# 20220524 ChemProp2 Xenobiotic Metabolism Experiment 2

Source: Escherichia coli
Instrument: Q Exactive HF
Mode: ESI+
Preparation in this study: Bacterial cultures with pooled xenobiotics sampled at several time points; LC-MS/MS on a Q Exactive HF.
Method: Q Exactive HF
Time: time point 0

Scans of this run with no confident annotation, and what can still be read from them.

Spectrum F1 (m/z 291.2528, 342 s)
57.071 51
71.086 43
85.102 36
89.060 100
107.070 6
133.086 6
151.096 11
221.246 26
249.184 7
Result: Tentatively 2-[2-(2-decoxyethoxy)ethoxy]ethanol, CCCCCCCCCCOCCOCCOCCO or a related isomer (C16H34O4, [M+H]+). Confidence 0.53.
Fragment ions: 151.096 C6H15O4+ | 107.070 C4H11O3+ | 85.102 C6H13+ | 71.086 C5H11+ | 57.071 C4H9+
Candidates for C16H34O4 [M+H]+, with the chance of each: 2-[2-(2-decoxyethoxy)ethoxy]ethanol, CCCCCCCCCCOCCOCCOCCO 53% | 2-[2-(2-decan-2-yloxyethoxy)ethoxy]ethanol, CCCCCCCCC(C)OCCOCCOCCO 4% | other 43%

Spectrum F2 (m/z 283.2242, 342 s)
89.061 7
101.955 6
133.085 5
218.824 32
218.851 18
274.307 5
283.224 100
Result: Best ion formula, uncertain: C15H32NaO3+. This scan alone may not settle the call.

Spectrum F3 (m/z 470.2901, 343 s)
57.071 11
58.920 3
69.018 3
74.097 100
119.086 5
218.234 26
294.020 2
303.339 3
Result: By mass alone: 119.086 C9H11+, 74.097 C4H12N+.

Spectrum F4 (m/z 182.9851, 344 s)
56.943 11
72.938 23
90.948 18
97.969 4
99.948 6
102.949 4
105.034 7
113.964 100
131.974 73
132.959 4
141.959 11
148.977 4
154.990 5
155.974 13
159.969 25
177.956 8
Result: Likely inorganic or metal-containing ion. Confidence 0.80.

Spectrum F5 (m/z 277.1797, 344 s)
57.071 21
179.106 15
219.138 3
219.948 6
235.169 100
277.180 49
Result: Tentatively (2,6-ditert-butyl-4-formylphenyl) acetate, CC(=O)Oc1c(C(C)(C)C)cc(C=O)cc1C(C)(C)C or a related isomer (C17H24O3, [M+H]+). Confidence 0.51.
Fragment ions: 277.180 C17H25O3+ (precursor) | 235.169 C15H23O2+ | 179.106 C11H15O2+ | 57.071 C4H9+
Candidates for C17H24O3 [M+H]+, with the chance of each: (2,6-ditert-butyl-4-formylphenyl) acetate, CC(=O)Oc1c(C(C)(C)C)cc(C=O)cc1C(C)(C)C 31% | (2,4-ditert-butyl-6-formylphenyl) acetate, CC(=O)Oc1c(C=O)cc(C(C)(C)C)cc1C(C)(C)C 5% | (3,6-ditert-butyl-2-formylphenyl) acetate, CC(=O)Oc1c(C(C)(C)C)ccc(C(C)(C)C)c1C=O 3% | CC(=O)OC=C1C=C(C(C)(C)C)C(=O)C(C(C)(C)C)=C1 3% | other 58%

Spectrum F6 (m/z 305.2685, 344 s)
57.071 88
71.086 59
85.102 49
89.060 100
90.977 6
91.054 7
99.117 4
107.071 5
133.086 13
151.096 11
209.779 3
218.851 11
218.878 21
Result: Tentatively 2-[2-(2-undecoxyethoxy)ethoxy]ethanol, CCCCCCCCCCCOCCOCCOCCO or a related isomer (C17H36O4, [M+H]+). Confidence 0.70.
Fragment ions: 151.096 C6H15O4+ | 107.071 C4H11O3+ | 99.117 C7H15+ | 91.054 C7H7+ | 85.102 C6H13+ | 71.086 C5H11+ | 57.071 C4H9+
Candidates for C17H36O4 [M+H]+, with the chance of each: 2-[2-(2-undecoxyethoxy)ethoxy]ethanol, CCCCCCCCCCCOCCOCCOCCO 70% | 2-[2-[2-(2-methyldecoxy)ethoxy]ethoxy]ethanol, CCCCCCCCC(C)COCCOCCOCCO 4% | other 26%

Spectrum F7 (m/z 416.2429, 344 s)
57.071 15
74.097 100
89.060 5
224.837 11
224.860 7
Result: By mass alone: 89.060 C4H9O2+, 74.097 C4H12N+. Ranked ion formulas (unconfirmed): C24H34NO5+ (55% of fragment height).

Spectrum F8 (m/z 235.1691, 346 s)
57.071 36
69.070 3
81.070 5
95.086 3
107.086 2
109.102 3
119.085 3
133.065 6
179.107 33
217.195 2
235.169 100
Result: [M+H]+ of C15H22O2, probably 3,5-Ditert-butyl-4-hydroxybenzaldehyde, CC(C)(C)c1cc(C=O)cc(C(C)(C)C)c1O. Confidence 0.85.
Fragment ions: 235.169 C15H23O2+ (precursor) | 179.107 C11H15O2+ | 133.065 C9H9O+ | 109.102 C8H13+ | 107.086 C8H11+ | 95.086 C7H11+ | 81.070 C6H9+ | 69.070 C5H9+ | 57.071 C4H9+
Candidates for C15H22O2 [M+H]+, with the chance of each: 3,5-Ditert-butyl-4-hydroxybenzaldehyde, CC(C)(C)c1cc(C=O)cc(C(C)(C)C)c1O 85% | 3,5-Di-tert-butylsalicylaldehyde, CC(C)(C)c1cc(C=O)c(O)c(C(C)(C)C)c1 6% | other 9%

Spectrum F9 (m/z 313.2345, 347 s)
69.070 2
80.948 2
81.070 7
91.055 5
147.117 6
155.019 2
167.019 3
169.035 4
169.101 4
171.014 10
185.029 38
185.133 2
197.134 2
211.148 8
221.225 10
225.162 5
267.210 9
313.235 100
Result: The ion is C16H34NaO4+. This ion alone may not settle the call.

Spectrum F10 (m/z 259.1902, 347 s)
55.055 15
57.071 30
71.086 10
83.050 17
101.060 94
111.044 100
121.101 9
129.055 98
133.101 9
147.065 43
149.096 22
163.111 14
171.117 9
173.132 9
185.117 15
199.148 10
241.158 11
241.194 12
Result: [M+H]+ of C14H26O4; probably Mono(2-ethylhexyl) adipate, CCCCC(CC)COC(=O)CCCCC(=O)O or a near isomer. Confidence 0.79.
Fragment ions: 185.117 C10H17O3+ | 173.132 C13H17+ | 171.117 C13H15+ | 163.111 C11H15O+ | 147.065 C6H11O4+ | 133.101 C10H13+ | 129.055 C6H9O3+ | 121.101 C9H13+ | 111.044 C6H7O2+ | 101.060 C5H9O2+ | 83.050 C5H7O+ | 71.086 C5H11+ | 57.071 C4H9+ | 55.055 C4H7+
Candidates for C14H26O4 [M+H]+, with the chance of each: Mono(2-ethylhexyl) adipate, CCCCC(CC)COC(=O)CCCCC(=O)O 39% | Diisobutyl adipate, CC(C)COC(=O)CCCCC(=O)OCC(C)C 4% | other 57%

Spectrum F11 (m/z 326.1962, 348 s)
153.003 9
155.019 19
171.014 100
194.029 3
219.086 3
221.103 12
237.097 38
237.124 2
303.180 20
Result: Best ion formula, uncertain: C17H28NO5+. This spectrum alone may not be enough to confirm it. Some main peaks are unassigned, so the spectrum may be mixed.

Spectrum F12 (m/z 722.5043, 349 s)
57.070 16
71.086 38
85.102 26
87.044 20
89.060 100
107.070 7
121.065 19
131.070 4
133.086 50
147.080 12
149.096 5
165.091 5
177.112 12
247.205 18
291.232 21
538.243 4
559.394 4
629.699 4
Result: Tentatively CCCCCCCCCc1ccc(OCCOCCOCCOCCOCCOCCOCCOCCOCCOCCOCCO)cc1 or a related isomer (C37H68O12, [M+NH4]+). Class: Phenol ethers. Confidence 0.53.
Fragment ions: 291.232 C19H31O2+ | 177.112 C8H17O4+ | 165.091 C10H13O2+ | 149.096 C10H13O+ | 147.080 C10H11O+ | 133.086 C6H13O3+ | 131.070 C6H11O3+ | 121.065 C8H9O+ | 107.070 C4H11O3+ | 89.060 C4H9O2+ | 87.044 C4H7O2+ | 85.102 C6H13+ | 71.086 C5H11+ | 57.070 C4H9+
Candidates for C37H68O12 [M+NH4]+, with the chance of each: CCCCCCCCCc1ccc(OCCOCCOCCOCCOCCOCCOCCOCCOCCOCCOCCO)cc1 37% | CCCCCCC(C)(C)c1ccc(OCCOCCOCCOCCOCCOCCOCCOCCOCCOCCOCCO)cc1 11% | CCC(C)CCC(CC)c1ccc(OCCOCCOCCOCCOCCOCCOCCOCCOCCOCCOCCO)cc1 6% | other 46%

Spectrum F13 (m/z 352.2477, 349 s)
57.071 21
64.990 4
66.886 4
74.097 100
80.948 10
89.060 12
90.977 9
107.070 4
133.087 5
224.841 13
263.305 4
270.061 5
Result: Best ion formula, uncertain: C20H34NO4+. Confidence 0.64.
Fragment ions: 107.070 C4H11O3+ | 74.097 C4H12N+ | 57.071 C4H9+

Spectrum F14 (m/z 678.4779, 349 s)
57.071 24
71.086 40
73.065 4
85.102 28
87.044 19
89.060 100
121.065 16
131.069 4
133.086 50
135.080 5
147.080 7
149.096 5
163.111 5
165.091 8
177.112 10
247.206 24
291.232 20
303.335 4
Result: Tentatively CC(C)CCCCCCc1ccc(OCCOCCOCCOCCOCCOCCOCCOCCOCCOCCO)cc1 or a related isomer (C35H64O11, [M+NH4]+). Confidence 0.52.
Fragment ions: 291.232 C19H31O2+ | 247.206 C17H27O+ | 177.112 C8H17O4+ | 165.091 C10H13O2+ | 163.111 C11H15O+ | 149.096 C10H13O+ | 147.080 C10H11O+ | 135.080 C9H11O+ | 133.086 C6H13O3+ | 121.065 C8H9O+ | 89.060 C4H9O2+ | 87.044 C4H7O2+ | 85.102 C6H13+ | 71.086 C5H11+ | 57.071 C4H9+
Candidates for C35H64O11 [M+NH4]+, with the chance of each: CCCCCCCCCc1ccc(OCCOCCOCCOCCOCCOCCOCCOCCOCCOCCO)cc1 29% | CCCCCCC(C)(C)c1ccc(OCCOCCOCCOCCOCCOCCOCCOCCOCCOCCO)cc1 14% | CC(C)C(C)CC(C)(C)c1ccc(OCCOCCOCCOCCOCCOCCOCCOCCOCCOCCO)cc1 6% | CC(C)CCCCCCc1ccc(OCCOCCOCCOCCOCCOCCOCCOCCOCCOCCO)cc1 3% | other 48%

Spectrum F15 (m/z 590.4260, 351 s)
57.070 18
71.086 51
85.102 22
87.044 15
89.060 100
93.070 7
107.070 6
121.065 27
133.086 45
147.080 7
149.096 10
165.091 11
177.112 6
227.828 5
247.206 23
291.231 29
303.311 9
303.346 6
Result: Tentatively CCCCCCCCCc1ccc(OCCOCCOCCOCCOCCOCCOCCOCCO)cc1 or a related isomer (C31H56O9, [M+NH4]+). Class: Phenol ethers. Confidence 0.53.
Fragment ions: 247.206 C17H27O+ | 165.091 C10H13O2+ | 149.096 C10H13O+ | 147.080 C10H11O+ | 121.065 C8H9O+ | 107.070 C4H11O3+ | 93.070 C7H9+ | 87.044 C4H7O2+ | 85.102 C6H13+ | 71.086 C5H11+ | 57.070 C4H9+
Candidates for C31H56O9 [M+NH4]+, with the chance of each: CCCCCCCCCc1ccc(OCCOCCOCCOCCOCCOCCOCCOCCO)cc1 42% | CCCCCCC(C)(C)c1ccc(OCCOCCOCCOCCOCCOCCOCCOCCO)cc1 7% | CCC(C)CCC(CC)c1ccc(OCCOCCOCCOCCOCCOCCOCCOCCO)cc1 3% | other 48%

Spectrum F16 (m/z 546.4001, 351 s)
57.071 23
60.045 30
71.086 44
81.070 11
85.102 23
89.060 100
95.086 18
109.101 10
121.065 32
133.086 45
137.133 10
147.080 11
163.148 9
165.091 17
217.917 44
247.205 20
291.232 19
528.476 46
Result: Best ion formula, uncertain: C29H56NO8+. Confidence 0.86.
Fragment ions: 291.232 C19H31O2+ | 247.205 C17H27O+ | 165.091 C10H13O2+ | 163.148 C12H19+ | 147.080 C10H11O+ | 137.133 C10H17+ | 121.065 C8H9O+ | 109.101 C8H13+ | 95.086 C7H11+ | 85.102 C6H13+ | 81.070 C6H9+ | 71.086 C5H11+ | 57.071 C4H9+

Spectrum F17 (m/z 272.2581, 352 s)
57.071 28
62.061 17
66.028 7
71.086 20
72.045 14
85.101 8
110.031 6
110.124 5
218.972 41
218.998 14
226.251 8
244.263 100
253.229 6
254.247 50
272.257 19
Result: Ion C16H34NO2+, likely [M+H]+ of C16H33NO2; structure open. Confidence 0.83.
Fragment ions: 272.257 C16H34NO2+ (precursor) | 254.247 C16H32NO+ | 244.263 C15H34NO+ | 85.101 C6H13+ | 72.045 C3H6NO+ | 71.086 C5H11+ | 62.061 C2H8NO+ | 57.071 C4H9+

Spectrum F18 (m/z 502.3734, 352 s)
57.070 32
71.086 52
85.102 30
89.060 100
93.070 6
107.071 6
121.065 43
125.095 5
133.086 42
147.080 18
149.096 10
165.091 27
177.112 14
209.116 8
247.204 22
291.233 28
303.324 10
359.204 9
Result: Tentatively CCCCCCCCCc1ccc(OCCOCCOCCOCCOCCOCCO)cc1 or a related isomer (C27H48O7, [M+NH4]+). Class: Benzene and substituted derivatives. Confidence 0.51.
Fragment ions: 165.091 C10H13O2+ | 149.096 C10H13O+ | 147.080 C10H11O+ | 125.095 C8H13O+ | 121.065 C8H9O+ | 107.071 C4H11O3+ | 93.070 C7H9+ | 85.102 C6H13+ | 71.086 C5H11+ | 57.070 C4H9+
Candidates for C27H48O7 [M+NH4]+, with the chance of each: CCCCCCC(C)(C)c1ccc(OCCOCCOCCOCCOCCOCCO)cc1 21% | CCCCCCCCCc1ccc(OCCOCCOCCOCCOCCOCCO)cc1 14% | other 65%

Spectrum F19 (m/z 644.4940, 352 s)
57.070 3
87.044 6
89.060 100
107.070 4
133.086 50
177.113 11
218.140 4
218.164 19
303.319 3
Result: Ion C32H70NO11+, likely [M+NH4]+ of C32H66O11; structure open. Confidence 0.86.
Fragment ions: 177.113 C8H17O4+ | 133.086 C6H13O3+ | 107.070 C4H11O3+ | 89.060 C4H9O2+ | 87.044 C4H7O2+
Candidates for C32H66O11 [M+NH4]+, with the chance of each: CCCCCCCCCCCCOCCOCCOCCOCCOCCOCCOCCOCCOCCOCCO 37% | CC(C)CC(C)CC(CC(C)C)OCCOCCOCCOCCOCCOCCOCCOCCOCCOCCO 6% | CCCCCCCCCCC(C)OCCOCCOCCOCCOCCOCCOCCOCCOCCOCCO (in silico) 4% | other 53%

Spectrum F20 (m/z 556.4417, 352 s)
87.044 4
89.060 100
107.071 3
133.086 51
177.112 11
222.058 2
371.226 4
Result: [M+NH4]+ of C28H58O9; probably Octaethylene glycol monododecyl ether, CCCCCCCCCCCCOCCOCCOCCOCCOCCOCCOCCOCCO or a near isomer. Confidence 0.71.
Fragment ions: 177.112 C8H17O4+ | 133.086 C6H13O3+ | 89.060 C4H9O2+
Candidates for C28H58O9 [M+NH4]+, with the chance of each: Octaethylene glycol monododecyl ether, CCCCCCCCCCCCOCCOCCOCCOCCOCCOCCOCCOCCO 71% | other 29%

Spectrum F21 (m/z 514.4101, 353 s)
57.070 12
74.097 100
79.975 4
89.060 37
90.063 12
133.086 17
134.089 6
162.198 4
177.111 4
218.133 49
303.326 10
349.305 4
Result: By mass alone: 133.086 C6H13O3+, 89.060 C4H9O2+, 74.097 C4H12N+, 57.070 C4H9+. Often a marker: 133.086 (polyethylene glycol unit), 89.060 (polyethylene glycol unit); isomers are possible.

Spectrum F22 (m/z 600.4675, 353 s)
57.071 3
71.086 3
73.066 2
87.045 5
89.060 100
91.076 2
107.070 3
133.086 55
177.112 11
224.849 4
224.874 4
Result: [M+NH4]+ of C30H62O10; probably Polidocanol, CCCCCCCCCCCCOCCOCCOCCOCCOCCOCCOCCOCCOCCO or a near isomer. Confidence 0.84.
Fragment ions: 177.112 C8H17O4+ | 133.086 C6H13O3+ | 89.060 C4H9O2+ | 87.045 C4H7O2+
Candidates for C30H62O10 [M+NH4]+, with the chance of each: Polidocanol, CCCCCCCCCCCCOCCOCCOCCOCCOCCOCCOCCOCCOCCO 84% | other 16%

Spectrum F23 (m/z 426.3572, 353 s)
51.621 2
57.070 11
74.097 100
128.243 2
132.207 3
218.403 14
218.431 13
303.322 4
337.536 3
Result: Best ion formula, uncertain: C25H48NO4+. Confidence 0.78.
Fragment ions: 74.097 C4H12N+ | 57.070 C4H9+

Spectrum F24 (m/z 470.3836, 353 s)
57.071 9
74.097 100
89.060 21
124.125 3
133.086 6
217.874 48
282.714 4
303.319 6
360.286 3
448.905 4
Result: Best ion formula, uncertain: C27H52NO5+. Confidence 0.58.
Fragment ions: 74.097 C4H12N+ | 57.071 C4H9+

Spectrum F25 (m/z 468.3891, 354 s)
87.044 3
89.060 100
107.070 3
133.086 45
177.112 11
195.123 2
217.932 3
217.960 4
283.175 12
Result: Ion C24H54NO7+, likely [M+NH4]+ of C24H50O7; structure open. Class: Organooxygen compounds. Confidence 0.89.
Fragment ions: 283.175 C12H27O7+
Candidates for C24H50O7 [M+NH4]+, with the chance of each: Hexaethylene glycol monododecyl ether, CCCCCCCCCCCCOCCOCCOCCOCCOCCOCCO 15% | CCCCCCCCCCC(C)OCCOCCOCCOCCOCCOCCO (in silico) 5% | CCCCCCCC(CCCC)OCCOCCOCCOCCOCCOCCO 4% | other 76%
